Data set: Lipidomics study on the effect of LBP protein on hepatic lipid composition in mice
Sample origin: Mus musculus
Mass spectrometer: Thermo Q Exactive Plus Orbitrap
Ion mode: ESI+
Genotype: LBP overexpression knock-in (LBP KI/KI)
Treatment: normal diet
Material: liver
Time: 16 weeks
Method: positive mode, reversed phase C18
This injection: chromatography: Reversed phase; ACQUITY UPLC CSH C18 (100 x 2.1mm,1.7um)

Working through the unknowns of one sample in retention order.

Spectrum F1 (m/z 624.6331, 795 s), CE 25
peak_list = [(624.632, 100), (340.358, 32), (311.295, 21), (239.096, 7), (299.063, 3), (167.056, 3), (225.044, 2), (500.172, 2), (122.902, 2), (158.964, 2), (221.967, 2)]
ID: Composition C40H82NO3+; not identified further. This scan alone may not settle the call.

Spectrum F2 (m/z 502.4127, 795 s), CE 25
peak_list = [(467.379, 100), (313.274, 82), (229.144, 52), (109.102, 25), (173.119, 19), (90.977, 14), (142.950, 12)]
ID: Composition C28H56NO6+; not identified further. This scan alone may not settle the call.

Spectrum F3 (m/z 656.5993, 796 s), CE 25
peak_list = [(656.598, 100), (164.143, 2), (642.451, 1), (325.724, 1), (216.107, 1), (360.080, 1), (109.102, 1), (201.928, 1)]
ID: Composition C41H79NNaO3+; not identified further. Another ion of the same compound would help confirm this.
